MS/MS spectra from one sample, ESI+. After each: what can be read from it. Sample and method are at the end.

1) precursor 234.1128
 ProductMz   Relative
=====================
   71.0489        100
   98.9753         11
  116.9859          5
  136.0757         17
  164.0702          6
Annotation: Tentative composition C13H16NO3+. Confidence 0.52. It comes off at 4.0 min.
Annotated peaks: m/z 71.0489 C4H7O+ loss of C9H9NO2; m/z 136.0757 C8H10NO+ loss of C5H6O2; m/z 164.0702 C9H10NO2+ loss of C4H6O
Candidates for C13H15NO3 [M+H]+, with the chance of each: 17% N-(4-acetylphenyl)oxolane-2-carboxamide, CC(=O)c1ccc(NC(=O)C2CCCO2)cc1; 83% other

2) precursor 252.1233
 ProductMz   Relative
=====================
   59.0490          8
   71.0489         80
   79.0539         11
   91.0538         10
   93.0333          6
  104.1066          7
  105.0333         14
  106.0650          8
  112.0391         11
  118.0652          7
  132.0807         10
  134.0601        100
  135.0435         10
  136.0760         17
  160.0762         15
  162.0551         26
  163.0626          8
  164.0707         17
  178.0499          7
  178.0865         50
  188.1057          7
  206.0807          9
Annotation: C13H18NO4+; most likely C13H17NO4 as [M+H]+. No structure assigned. Confidence 0.84. It comes off at 4.0 min.
Annotated peaks: m/z 59.0490 C3H7O+ loss of C10H11NO3; m/z 71.0489 C4H7O+ loss of C9H11NO3; m/z 79.0539 C6H7+ loss of C7H11NO4; m/z 91.0538 C7H7+ loss of C6H11NO4; m/z 93.0333 C6H5O+ loss of C7H13NO3; m/z 104.1066 C5H14NO+ loss of C8H4O3; m/z 105.0333 C7H5O+ loss of C6H13NO3; m/z 106.0650 C7H8N+ loss of C6H10O4; m/z 112.0391 C5H6NO2+ loss of C8H12O2; m/z 118.0652 C8H8N+ loss of C5H10O4; m/z 132.0807 C9H10N+ loss of C4H8O4; m/z 134.0601 C8H8NO+ loss of C5H10O3; m/z 135.0435 C8H7O2+ loss of C5H11NO2; m/z 136.0760 C8H10NO+ loss of C5H8O3; m/z 160.0762 C10H10NO+ loss of C3H8O3; m/z 162.0551 C9H8NO2+ loss of C4H10O2; m/z 164.0707 C9H10NO2+ loss of C4H8O2; m/z 178.0499 C9H8NO3+ loss of C4H10O; m/z 178.0865 C10H12NO2+ loss of C3H6O2; m/z 188.1057 C12H14NO+ loss of CH2O2 + H2O; m/z 206.0807 C11H12NO3+ loss of C2H6O

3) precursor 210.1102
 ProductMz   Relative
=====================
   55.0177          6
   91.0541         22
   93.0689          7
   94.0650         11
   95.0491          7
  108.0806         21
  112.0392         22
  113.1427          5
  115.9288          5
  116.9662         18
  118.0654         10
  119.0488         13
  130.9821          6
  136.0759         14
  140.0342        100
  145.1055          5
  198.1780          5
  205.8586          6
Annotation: Fragments with one fitting formula: 55.0177 C3H3O+. No formula scored well. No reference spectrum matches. It comes off at 4.2 min.

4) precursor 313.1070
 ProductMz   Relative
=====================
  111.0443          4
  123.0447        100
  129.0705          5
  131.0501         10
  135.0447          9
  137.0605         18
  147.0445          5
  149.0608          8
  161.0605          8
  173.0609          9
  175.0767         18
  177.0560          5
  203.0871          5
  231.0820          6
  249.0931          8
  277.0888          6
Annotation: Tentative composition C18H17O5+. The call may need more than this one scan. Confidence 0.73. It comes off at 4.2 min.
Annotated peaks: m/z 111.0443 C6H7O2+; m/z 123.0447 C7H7O2+ loss of C11H10O3; m/z 129.0705 C10H9+ loss of C8H8O5; m/z 135.0447 C8H7O2+ loss of C10H10O3; m/z 147.0445 C9H7O2+ loss of C9H10O3

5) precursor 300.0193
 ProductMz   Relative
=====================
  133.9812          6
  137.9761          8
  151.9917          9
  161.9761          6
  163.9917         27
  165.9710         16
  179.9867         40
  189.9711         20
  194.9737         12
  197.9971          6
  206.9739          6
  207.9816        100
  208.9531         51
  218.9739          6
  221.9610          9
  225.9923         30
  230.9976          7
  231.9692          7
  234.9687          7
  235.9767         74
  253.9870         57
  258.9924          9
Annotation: Reads as inorganic or metal-containing ion. Confidence 0.80. It comes off at 4.6 min.

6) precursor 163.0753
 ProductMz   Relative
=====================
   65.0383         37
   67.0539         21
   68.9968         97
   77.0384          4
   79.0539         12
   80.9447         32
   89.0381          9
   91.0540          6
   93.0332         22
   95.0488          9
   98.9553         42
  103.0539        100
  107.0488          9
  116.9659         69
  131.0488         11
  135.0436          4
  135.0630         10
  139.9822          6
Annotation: C10H11O2+; most likely C10H10O2 as [M+H]+. No structure assigned. Confidence 0.72. It comes off at 4.8 min.
Annotated peaks: m/z 65.0383 C5H5+ loss of C5H6O2; m/z 67.0539 C5H7+ loss of C5H4O2; m/z 68.9968 C3HO2+ loss of C7H10; m/z 77.0384 C6H5+ loss of C4H6O2; m/z 79.0539 C6H7+ loss of C4H4O2; m/z 89.0381 C7H5+ loss of C3H6O2; m/z 91.0540 C7H7+ loss of C3H4O2; m/z 93.0332 C6H5O+ loss of C4H6O; m/z 95.0488 C6H7O+ loss of C4H4O; m/z 103.0539 C8H7+ loss of C2H4O2; m/z 107.0488 C7H7O+ loss of C3H4O; m/z 131.0488 C9H7O+ loss of CH4O; m/z 135.0436 C8H7O2+ loss of C2H4
Candidates for C10H10O2 [M+H]+, with the chance of each: 15% 2-Methoxy-4-allylidene-2,5-cyclohexadiene-1-one, C=CC=C1C=CC(=O)C(OC)=C1; 5% Methylcinnamate, COC(=O)C=Cc1ccccc1; 4% methyl cyclooctatetraenecarboxylate, COC(=O)C1=CC=CC=CC=C1; 3% 6-[(1Z)-buta-1,3-dienyl]-5-methylpyran-2-one, C=CC=Cc1oc(=O)ccc1C; 73% other

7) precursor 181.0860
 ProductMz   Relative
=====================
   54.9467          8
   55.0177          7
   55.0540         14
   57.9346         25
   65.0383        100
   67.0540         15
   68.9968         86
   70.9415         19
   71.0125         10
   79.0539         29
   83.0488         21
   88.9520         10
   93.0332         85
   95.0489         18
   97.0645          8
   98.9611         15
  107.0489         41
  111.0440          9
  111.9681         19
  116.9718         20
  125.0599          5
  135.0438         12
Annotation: C10H13O3+; most likely C10H12O3 as [M+H]+. No structure assigned. Confidence 0.84. It comes off at 4.8 min.
Annotated peaks: m/z 55.0177 C3H3O+ loss of C7H10O2; m/z 55.0540 C4H7+ loss of C6H6O3; m/z 65.0383 C5H5+ loss of C5H8O3; m/z 67.0540 C5H7+ loss of C5H6O3; m/z 68.9968 C3HO2+ loss of C7H12O; m/z 71.0125 C3H3O2+ loss of C7H10O; m/z 79.0539 C6H7+ loss of C4H6O3; m/z 83.0488 C5H7O+ loss of C5H6O2; m/z 93.0332 C6H5O+ loss of C4H8O2; m/z 95.0489 C6H7O+ loss of C4H6O2; m/z 97.0645 C6H9O+ loss of C4H4O2; m/z 107.0489 C7H7O+ loss of C3H6O2; m/z 111.0440 C6H7O2+ loss of C4H6O; m/z 125.0599 C7H9O2+ loss of C3H4O; m/z 135.0438 C8H7O2+ loss of C2H6O

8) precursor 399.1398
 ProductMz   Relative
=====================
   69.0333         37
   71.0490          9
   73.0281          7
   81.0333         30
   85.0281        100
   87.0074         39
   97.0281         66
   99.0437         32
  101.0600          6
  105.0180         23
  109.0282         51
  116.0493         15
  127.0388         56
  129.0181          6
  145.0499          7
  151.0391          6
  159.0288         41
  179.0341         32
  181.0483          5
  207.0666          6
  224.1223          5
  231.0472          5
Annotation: [M+NH4]+ of C17H19NO9; a weak lead is N#CC(OC1OC(COC(=O)CC(=O)O)C(O)C(O)C1O)c1ccccc1 or something close to it. Confidence 0.69. It comes off at 5.0 min.
Annotated peaks: m/z 69.0333 C4H5O+; m/z 71.0490 C4H7O+; m/z 73.0281 C3H5O2+; m/z 81.0333 C5H5O+; m/z 85.0281 C4H5O2+; m/z 87.0074 C3H3O3+; m/z 97.0281 C5H5O2+; m/z 99.0437 C5H7O2+; m/z 101.0600 C5H9O2+; m/z 105.0180 C3H5O4+; m/z 109.0282 C6H5O2+; m/z 116.0493 C8H6N+; m/z 127.0388 C6H7O3+; m/z 129.0181 C5H5O4+; m/z 145.0499 C6H9O4+; m/z 151.0391 C8H7O3+; m/z 159.0288 C6H7O5+; m/z 179.0341 C9H7O4+; m/z 181.0483 C9H9O4+
Candidates for C17H19NO9 [M+NH4]+, with the chance of each: 69% N#CC(OC1OC(COC(=O)CC(=O)O)C(O)C(O)C1O)c1ccccc1; 31% other

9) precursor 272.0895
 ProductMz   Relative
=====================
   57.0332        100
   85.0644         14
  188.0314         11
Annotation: Fragments with one fitting formula: 85.0644 C5H9O+, 57.0332 C3H5O+. Tentative formulas, best first: C8H19NO7P+ (score 0.21, explains 91%); C13H15NNaO4+ (score 0.13, explains 91%). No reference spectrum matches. It comes off at 5.0 min.

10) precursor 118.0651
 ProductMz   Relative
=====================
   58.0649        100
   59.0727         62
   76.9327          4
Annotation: Ion formula C8H8N+; adduct and structure open. It comes off at 5.0 min.

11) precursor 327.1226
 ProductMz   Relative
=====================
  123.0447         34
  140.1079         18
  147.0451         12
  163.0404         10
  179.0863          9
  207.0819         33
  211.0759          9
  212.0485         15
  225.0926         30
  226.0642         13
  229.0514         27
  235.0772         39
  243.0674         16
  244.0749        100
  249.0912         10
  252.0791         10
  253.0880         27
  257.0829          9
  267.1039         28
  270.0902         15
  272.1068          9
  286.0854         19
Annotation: Ion formula C19H19O5+; adduct and structure open. A better scan would help confirm this. It comes off at 5.2 min.

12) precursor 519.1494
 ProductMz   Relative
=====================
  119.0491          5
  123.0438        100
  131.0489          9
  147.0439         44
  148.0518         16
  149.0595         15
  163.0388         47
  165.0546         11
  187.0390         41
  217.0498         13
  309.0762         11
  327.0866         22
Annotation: C25H27O12+; most likely C25H26O12 as [M+H]+. No structure assigned. Confidence 0.82. It comes off at 5.3 min.
Annotated peaks: m/z 119.0491 C8H7O+; m/z 123.0438 C7H7O2+; m/z 131.0489 C9H7O+; m/z 147.0439 C9H7O2+; m/z 148.0518 C9H8O2+•; m/z 149.0595 C9H9O2+; m/z 163.0388 C9H7O3+; m/z 165.0546 C9H9O3+; m/z 187.0390 C11H7O3+; m/z 217.0498 C12H9O4+; m/z 327.0866 C18H15O6+ loss of C7H12O6

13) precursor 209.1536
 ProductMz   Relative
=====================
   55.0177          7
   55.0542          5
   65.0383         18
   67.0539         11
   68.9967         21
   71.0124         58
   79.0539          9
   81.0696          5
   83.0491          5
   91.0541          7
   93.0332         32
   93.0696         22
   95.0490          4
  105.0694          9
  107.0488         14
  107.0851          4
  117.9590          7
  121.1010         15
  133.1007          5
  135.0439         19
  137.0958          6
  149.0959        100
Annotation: C13H21O2+; most likely C13H20O2 as [M+H]+. No structure assigned. A better scan would help confirm this. Confidence 0.77. It comes off at 5.3 min.
Annotated peaks: m/z 55.0177 C3H3O+ loss of C10H18O; m/z 55.0542 C4H7+ loss of C9H14O2; m/z 65.0383 C5H5+ loss of C8H16O2; m/z 67.0539 C5H7+ loss of C8H14O2; m/z 68.9967 C3HO2+ loss of C10H20; m/z 71.0124 C3H3O2+ loss of C10H18; m/z 79.0539 C6H7+ loss of C7H14O2; m/z 81.0696 C6H9+ loss of C7H12O2; m/z 83.0491 C5H7O+ loss of C8H14O; m/z 91.0541 C7H7+ loss of C6H14O2; m/z 93.0332 C6H5O+ loss of C7H16O; m/z 93.0696 C7H9+ loss of C6H12O2; m/z 95.0490 C6H7O+ loss of C7H14O; m/z 105.0694 C8H9+ loss of C5H12O2; m/z 107.0488 C7H7O+ loss of C6H14O; m/z 107.0851 C8H11+ loss of C5H10O2; m/z 121.1010 C9H13+ loss of C4H8O2; m/z 133.1007 C10H13+ loss of C3H8O2; m/z 137.0958 C9H13O+ loss of C4H8O; m/z 149.0959 C10H13O+ loss of C3H8O

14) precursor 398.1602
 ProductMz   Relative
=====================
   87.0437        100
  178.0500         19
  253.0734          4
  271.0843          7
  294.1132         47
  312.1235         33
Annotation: Tentative composition C22H24NO6+. Confidence 0.53. It comes off at 5.4 min.
Annotated peaks: m/z 87.0437 C4H7O2+; m/z 178.0500 C9H8NO3+

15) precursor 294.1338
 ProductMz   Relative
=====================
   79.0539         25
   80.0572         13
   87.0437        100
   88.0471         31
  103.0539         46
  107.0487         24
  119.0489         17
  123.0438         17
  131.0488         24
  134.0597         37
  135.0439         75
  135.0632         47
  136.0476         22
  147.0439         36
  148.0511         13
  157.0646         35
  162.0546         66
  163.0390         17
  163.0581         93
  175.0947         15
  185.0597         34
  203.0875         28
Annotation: C15H20NO5+; most likely C15H19NO5 as [M+H]+. No structure assigned. Confidence 0.83. It comes off at 5.5 min.
Annotated peaks: m/z 79.0539 C6H7+; m/z 87.0437 C4H7O2+; m/z 103.0539 C8H7+ loss of C7H13NO5; m/z 107.0487 C7H7O+ loss of C8H13NO4; m/z 119.0489 C8H7O+ loss of C7H13NO4; m/z 123.0438 C7H7O2+ loss of C8H13NO3; m/z 131.0488 C9H7O+ loss of C6H13NO4; m/z 134.0597 C8H8NO+ loss of C7H12O4; m/z 135.0439 C8H7O2+ loss of C7H13NO3; m/z 147.0439 C9H7O2+ loss of C6H13NO3; m/z 148.0511 C9H8O2+•; m/z 157.0646 C11H9O+ loss of C4H11NO4; m/z 162.0546 C9H8NO2+ loss of C6H12O3; m/z 163.0390 C9H7O3+ loss of C6H13NO2; m/z 185.0597 C12H9O2+ loss of C3H11NO3

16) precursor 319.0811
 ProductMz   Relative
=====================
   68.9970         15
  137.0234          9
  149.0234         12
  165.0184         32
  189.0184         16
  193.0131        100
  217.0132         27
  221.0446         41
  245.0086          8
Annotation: C16H15O7+; most likely C16H14O7 as [M+H]+. No structure assigned. Confidence 0.74. It comes off at 5.5 min.
Annotated peaks: m/z 68.9970 C3HO2+; m/z 137.0234 C7H5O3+ loss of C9H10O4; m/z 149.0234 C8H5O3+ loss of C8H10O4; m/z 165.0184 C8H5O4+ loss of C8H10O3; m/z 193.0131 C9H5O5+ loss of C7H10O2; m/z 221.0446 C11H9O5+ loss of C5H6O2

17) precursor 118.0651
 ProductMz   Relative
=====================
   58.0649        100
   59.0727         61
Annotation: Ion formula C8H8N+; adduct and structure open. It comes off at 5.6 min.

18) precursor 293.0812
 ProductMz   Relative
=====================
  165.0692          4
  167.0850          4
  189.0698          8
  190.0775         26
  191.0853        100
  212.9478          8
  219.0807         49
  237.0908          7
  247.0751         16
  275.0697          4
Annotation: C18H13O4+; most likely C18H12O4 as [M+H]+. No structure assigned. Confidence 0.84. It comes off at 5.6 min.
Annotated peaks: m/z 165.0692 C13H9+ loss of C5H4O4; m/z 189.0698 C15H9+ loss of C3H4O4; m/z 190.0775 C15H10+•; m/z 191.0853 C15H11+ loss of C3H2O4; m/z 219.0807 C16H11O+ loss of C2H2O3; m/z 237.0908 C16H13O2+ loss of C2O2; m/z 247.0751 C17H11O2+ loss of CH2O2; m/z 275.0697 C18H11O3+ loss of H2O

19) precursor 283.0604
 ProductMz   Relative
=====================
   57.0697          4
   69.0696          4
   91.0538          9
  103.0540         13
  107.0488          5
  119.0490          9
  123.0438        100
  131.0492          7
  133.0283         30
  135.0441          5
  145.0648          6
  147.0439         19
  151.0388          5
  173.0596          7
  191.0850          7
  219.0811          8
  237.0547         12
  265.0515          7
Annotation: Ion formula C16H11O5+; adduct and structure open. It comes off at 5.6 min.

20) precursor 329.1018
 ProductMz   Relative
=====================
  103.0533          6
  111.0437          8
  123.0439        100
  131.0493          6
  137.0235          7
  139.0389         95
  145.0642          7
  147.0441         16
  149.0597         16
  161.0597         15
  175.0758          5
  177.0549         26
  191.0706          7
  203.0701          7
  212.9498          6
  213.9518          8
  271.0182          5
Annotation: C18H17O6+; most likely C18H16O6 as [M+H]+. No structure assigned. Confidence 0.70. It comes off at 5.6 min.
Annotated peaks: m/z 103.0533 C8H7+; m/z 111.0437 C6H7O2+; m/z 123.0439 C7H7O2+; m/z 131.0493 C9H7O+ loss of C9H10O5; m/z 137.0235 C7H5O3+ loss of C11H12O3; m/z 139.0389 C7H7O3+ loss of C11H10O3; m/z 145.0642 C10H9O+ loss of C8H8O5; m/z 147.0441 C9H7O2+ loss of C9H10O4; m/z 149.0597 C9H9O2+ loss of C9H8O4; m/z 161.0597 C10H9O2+ loss of C8H8O4; m/z 175.0758 C11H11O2+ loss of C7H6O4; m/z 177.0549 C10H9O3+ loss of C8H8O3; m/z 191.0706 C11H11O3+ loss of C7H6O3; m/z 203.0701 C12H11O3+ loss of C6H6O3
Candidates, with the chance of each: 41% C#CCOC1Cc2c(O)cc(O)cc2OC1c1ccc(O)c(O)c1 as [M+H]+; 12% C#CCOc1ccc(C2Oc3cc(O)cc(O)c3CC2O)cc1O as [M+H]+; 3% Oc1cc(O)c2c(c1)OC(c1ccc(O)c(O)c1)C(OCC1CO1)C2 as [M+H-H2O]+; 44% other

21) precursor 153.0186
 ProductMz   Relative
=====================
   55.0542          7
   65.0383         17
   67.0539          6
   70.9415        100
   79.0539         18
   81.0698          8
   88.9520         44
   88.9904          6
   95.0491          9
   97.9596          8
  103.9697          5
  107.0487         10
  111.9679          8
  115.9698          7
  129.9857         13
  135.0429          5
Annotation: Tentative composition C7H5O4+. Some main peaks are unassigned, so the spectrum may be mixed. It comes off at 5.6 min.

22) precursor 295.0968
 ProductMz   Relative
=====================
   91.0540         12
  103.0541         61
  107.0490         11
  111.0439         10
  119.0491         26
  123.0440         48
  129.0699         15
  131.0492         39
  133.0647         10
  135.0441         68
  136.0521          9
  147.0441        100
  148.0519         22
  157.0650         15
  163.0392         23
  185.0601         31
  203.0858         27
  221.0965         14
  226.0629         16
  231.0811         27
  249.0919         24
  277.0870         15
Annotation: C18H15O4+; most likely C18H14O4 as [M+H]+. No structure assigned. Confidence 0.78. It comes off at 5.7 min.
Annotated peaks: m/z 91.0540 C7H7+; m/z 103.0541 C8H7+ loss of C10H8O4; m/z 107.0490 C7H7O+ loss of C11H8O3; m/z 111.0439 C6H7O2+ loss of C12H8O2; m/z 119.0491 C8H7O+ loss of C10H8O3; m/z 123.0440 C7H7O2+ loss of C11H8O2; m/z 129.0699 C10H9+ loss of C8H6O4; m/z 131.0492 C9H7O+ loss of C9H8O3; m/z 133.0647 C9H9O+ loss of C9H6O3; m/z 135.0441 C8H7O2+ loss of C10H8O2; m/z 147.0441 C9H7O2+ loss of C9H8O2; m/z 148.0519 C9H8O2+•; m/z 157.0650 C11H9O+ loss of C7H6O3; m/z 163.0392 C9H7O3+ loss of C9H8O; m/z 185.0601 C12H9O2+ loss of C6H6O2; m/z 203.0858 C16H11+ loss of C2H4O4; m/z 221.0965 C16H13O+ loss of C2H2O3; m/z 226.0629 C14H10O3+•

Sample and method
Species: Piper
Instrument: Orbitrap ID-X
Preparation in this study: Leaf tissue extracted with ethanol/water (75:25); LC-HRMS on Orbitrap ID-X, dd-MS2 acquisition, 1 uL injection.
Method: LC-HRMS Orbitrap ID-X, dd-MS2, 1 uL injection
Material: leaf
Extract: ethanol/water 75:25
Study: Piper Plants LC-HRMS Screening
Keywords: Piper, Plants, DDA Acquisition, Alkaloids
